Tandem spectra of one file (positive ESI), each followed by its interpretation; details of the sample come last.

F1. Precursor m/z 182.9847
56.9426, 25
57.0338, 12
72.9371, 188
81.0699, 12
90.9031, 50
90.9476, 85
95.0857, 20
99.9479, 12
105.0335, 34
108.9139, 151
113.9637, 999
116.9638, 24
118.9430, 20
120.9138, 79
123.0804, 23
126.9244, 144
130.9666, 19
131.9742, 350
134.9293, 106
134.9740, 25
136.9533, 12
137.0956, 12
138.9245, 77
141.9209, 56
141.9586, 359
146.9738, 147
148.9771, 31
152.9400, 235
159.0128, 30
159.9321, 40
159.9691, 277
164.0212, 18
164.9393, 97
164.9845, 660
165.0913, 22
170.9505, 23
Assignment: Likely inorganic or metal-containing ion. (p = 0.65). It comes off at 56 s.

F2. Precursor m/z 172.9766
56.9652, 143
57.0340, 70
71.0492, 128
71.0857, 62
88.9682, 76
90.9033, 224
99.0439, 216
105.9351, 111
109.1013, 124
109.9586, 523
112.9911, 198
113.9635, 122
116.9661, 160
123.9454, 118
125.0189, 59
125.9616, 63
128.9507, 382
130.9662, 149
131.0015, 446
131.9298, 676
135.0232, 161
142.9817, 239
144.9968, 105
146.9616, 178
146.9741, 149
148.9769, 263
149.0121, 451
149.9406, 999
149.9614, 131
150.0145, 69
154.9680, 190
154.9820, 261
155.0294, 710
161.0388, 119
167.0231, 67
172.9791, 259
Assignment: Likely inorganic or metal-containing ion. (p = 0.80). It comes off at 56 s.

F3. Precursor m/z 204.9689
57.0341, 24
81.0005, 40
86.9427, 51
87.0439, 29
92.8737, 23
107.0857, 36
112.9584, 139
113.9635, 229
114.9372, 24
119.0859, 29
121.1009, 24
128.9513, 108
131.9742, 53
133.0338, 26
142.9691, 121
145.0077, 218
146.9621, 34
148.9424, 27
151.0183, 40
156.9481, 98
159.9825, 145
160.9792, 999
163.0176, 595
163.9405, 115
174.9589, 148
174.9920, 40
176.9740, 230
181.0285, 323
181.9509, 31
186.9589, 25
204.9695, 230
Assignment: Mass differences fit CO to 176.9740, CH2O to 174.9589, CO2 to 160.9792. It comes off at 56 s.

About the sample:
Instrument: Q Exactive
Sample: method: LC-MS/MS, Q Exactive, DDA; run type: blank
Data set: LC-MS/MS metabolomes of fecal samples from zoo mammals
